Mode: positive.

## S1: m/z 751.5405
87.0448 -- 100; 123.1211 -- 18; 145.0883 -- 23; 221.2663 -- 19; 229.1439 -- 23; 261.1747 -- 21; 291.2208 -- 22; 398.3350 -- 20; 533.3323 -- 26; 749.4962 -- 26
By mass alone: 87.0448 C4H7O2+. RT 9.8 min.

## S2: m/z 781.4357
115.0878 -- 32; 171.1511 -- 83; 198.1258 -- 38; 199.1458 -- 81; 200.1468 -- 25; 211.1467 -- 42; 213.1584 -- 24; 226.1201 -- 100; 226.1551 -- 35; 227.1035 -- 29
By mass alone: 171.1511 C9H19N2O+, 115.0878 C5H11N2O+. RT 3.7 min.

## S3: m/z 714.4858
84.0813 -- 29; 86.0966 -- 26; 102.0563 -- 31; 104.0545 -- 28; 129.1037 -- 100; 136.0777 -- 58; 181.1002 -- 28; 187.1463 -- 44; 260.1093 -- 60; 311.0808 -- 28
By mass alone: 102.0563 C4H8NO2+, 86.0966 C5H12N+, 84.0813 C5H10N+. Possible markers: 86.0966 (leucine or isoleucine immonium), 84.0813 (lysine or pipecolate immonium). RT 4.1 min.

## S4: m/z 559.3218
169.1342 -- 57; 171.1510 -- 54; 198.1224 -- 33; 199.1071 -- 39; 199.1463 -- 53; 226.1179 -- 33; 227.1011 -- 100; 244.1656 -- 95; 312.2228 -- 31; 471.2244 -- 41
By mass alone: 171.1510 C9H19N2O+. RT 3.9 min.

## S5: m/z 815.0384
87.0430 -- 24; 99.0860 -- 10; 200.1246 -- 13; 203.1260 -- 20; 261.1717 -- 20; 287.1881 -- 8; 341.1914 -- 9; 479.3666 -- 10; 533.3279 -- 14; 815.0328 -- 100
By mass alone: 87.0430 C4H7O2+. RT 10.1 min.

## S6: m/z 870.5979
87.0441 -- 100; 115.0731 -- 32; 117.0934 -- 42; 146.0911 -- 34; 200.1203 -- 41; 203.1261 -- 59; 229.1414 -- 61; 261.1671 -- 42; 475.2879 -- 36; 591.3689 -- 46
By mass alone: 146.0911 C5H12N3O2+, 87.0441 C4H7O2+. RT 10.5 min.

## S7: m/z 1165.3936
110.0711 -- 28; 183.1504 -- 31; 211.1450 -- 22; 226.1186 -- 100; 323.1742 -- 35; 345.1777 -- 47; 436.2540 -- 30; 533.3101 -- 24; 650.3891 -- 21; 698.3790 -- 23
Unknown. RT 5.0 min.

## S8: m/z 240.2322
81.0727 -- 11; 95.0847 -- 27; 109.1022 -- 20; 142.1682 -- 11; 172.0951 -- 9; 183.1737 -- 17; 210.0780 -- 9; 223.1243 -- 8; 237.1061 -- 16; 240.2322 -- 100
Ion formula probably C15H30NO+. RT 5.4 min.

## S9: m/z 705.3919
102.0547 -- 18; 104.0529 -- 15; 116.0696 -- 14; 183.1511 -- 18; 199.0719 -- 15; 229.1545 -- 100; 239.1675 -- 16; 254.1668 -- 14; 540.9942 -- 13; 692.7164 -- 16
By mass alone: 116.0696 C5H10NO2+, 102.0547 C4H8NO2+. RT 3.5 min.

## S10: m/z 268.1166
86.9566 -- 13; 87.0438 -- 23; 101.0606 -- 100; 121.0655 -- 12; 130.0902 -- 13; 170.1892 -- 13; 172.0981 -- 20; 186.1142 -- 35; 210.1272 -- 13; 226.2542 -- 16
By mass alone: 87.0438 C4H7O2+. Tentative formulas, best first: C13H18NO5+ 0.21. RT 11.2 min.

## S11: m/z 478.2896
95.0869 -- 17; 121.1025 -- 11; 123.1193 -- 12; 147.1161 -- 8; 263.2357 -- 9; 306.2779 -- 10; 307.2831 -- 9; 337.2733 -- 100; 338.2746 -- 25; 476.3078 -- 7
A weak lead: LPE 18:2, C23H44NO7P, [M+H]+. (p = 0.52). RT 6.2 min.
Assigned peaks: 337.2733 = C21H37O3+ (loss of C2H8NO4P) | 306.2779 = C20H36NO+ (loss of C3H9O6P) | 263.2357 = C18H31O+ | 147.1161 = C11H15+ | 121.1025 = C9H13+ | 95.0869 = C7H11+

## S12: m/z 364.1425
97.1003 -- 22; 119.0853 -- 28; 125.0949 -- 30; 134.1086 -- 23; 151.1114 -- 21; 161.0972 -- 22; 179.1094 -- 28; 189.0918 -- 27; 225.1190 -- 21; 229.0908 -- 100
By mass alone: 97.1003 C7H13+. Tentative formulas, best first: C15H26NO7S+ 0.22. RT 3.3 min.

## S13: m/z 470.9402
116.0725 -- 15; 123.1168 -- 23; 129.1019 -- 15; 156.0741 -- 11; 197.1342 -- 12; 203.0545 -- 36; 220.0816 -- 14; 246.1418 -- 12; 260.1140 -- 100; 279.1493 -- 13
By mass alone: 116.0725 C5H10NO2+. RT 3.3 min.

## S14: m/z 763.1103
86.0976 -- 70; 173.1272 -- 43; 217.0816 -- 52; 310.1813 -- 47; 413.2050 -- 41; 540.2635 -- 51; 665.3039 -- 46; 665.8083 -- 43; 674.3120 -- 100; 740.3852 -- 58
By mass alone: 86.0976 C5H12N+. Possible markers: 86.0976 (leucine or isoleucine immonium). RT 3.4 min.

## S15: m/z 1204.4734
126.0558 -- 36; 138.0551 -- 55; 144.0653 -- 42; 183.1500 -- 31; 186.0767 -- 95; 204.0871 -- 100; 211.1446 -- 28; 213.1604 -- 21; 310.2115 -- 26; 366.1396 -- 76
Not annotated. RT 4.5 min.

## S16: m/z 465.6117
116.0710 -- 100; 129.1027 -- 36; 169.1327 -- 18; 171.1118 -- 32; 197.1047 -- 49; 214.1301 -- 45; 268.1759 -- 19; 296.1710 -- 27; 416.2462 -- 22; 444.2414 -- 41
By mass alone: 116.0710 C5H10NO2+. RT 3.5 min.

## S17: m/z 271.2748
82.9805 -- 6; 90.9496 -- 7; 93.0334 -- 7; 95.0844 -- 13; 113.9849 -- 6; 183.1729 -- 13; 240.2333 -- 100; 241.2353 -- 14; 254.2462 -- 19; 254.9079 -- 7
Ion C16H35N2O+, likely [M+H]+ of C16H34N2O; structure open. (p = 0.89). RT 5.3 min.
Assigned peaks: 254.2462 = C16H32NO+ (loss of NH3) | 240.2333 = C15H30NO+ (loss of CH5N) | 183.1729 = C12H23O+ (loss of C4H12N2) | 95.0844 = C7H11+ (loss of C9H24N2O)

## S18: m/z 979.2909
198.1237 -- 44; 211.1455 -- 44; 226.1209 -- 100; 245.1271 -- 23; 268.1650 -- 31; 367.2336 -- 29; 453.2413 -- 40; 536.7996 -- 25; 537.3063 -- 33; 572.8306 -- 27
Not annotated. RT 4.5 min.

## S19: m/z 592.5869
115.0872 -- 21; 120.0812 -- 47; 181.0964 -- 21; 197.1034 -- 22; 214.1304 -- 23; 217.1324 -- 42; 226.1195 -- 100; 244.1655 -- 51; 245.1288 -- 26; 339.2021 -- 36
By mass alone: 120.0812 C8H10N+, 115.0872 C5H11N2O+. Possible markers: 120.0812 (phenylalanine immonium). RT 4.0 min.

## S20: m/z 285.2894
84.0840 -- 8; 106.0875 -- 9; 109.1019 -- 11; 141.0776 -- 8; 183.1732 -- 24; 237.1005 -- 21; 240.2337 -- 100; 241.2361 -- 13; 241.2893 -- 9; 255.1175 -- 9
Ion formula probably C17H37N2O+. (p = 0.80). RT 5.4 min.
Assigned peaks: 240.2337 = C15H30NO+ (loss of C2H7N) | 183.1732 = C12H23O+ (loss of C5H14N2) | 109.1019 = C8H13+ (loss of C9H24N2O)
Chance of each structure for C17H36N2O [M+H]+: 7% N-[2-(dimethylamino)ethyl]tridecanamide, CCCCCCCCCCCCC(=O)NCCN(C)C | 5% N-[3-(Dimethylamino)propyl]dodecanamide, CCCCCCCCCCCC(=O)NCCCN(C)C | 88% none of these

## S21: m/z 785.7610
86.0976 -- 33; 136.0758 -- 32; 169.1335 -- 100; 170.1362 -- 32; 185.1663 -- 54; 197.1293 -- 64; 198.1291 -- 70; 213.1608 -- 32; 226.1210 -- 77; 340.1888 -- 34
By mass alone: 86.0976 C5H12N+. Possible markers: 86.0976 (leucine or isoleucine immonium). RT 3.7 min.

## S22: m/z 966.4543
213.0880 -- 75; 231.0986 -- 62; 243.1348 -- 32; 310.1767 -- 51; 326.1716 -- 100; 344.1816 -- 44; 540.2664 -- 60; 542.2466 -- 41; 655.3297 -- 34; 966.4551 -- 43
Unknown. RT 3.4 min.

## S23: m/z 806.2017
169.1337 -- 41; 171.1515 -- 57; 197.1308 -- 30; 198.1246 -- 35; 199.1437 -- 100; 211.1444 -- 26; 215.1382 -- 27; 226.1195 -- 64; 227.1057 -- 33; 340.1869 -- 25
Unassigned. RT 3.8 min.

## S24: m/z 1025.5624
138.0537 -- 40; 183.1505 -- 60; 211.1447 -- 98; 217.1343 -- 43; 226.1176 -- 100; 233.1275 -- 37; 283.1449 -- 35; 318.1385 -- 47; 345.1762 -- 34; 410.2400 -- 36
Unassigned. RT 4.7 min.

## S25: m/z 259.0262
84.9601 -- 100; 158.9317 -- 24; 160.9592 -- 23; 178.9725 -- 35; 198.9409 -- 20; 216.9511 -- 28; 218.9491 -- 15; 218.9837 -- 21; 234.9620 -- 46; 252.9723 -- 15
Likely inorganic or metal-containing ion. (p = 0.80). RT 0.2 min.

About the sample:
Organism or sample type: Homo sapiens
Acquired on: maXis
Material: breast milk
Method: RPLC positive mode, maXis impact HD
Study: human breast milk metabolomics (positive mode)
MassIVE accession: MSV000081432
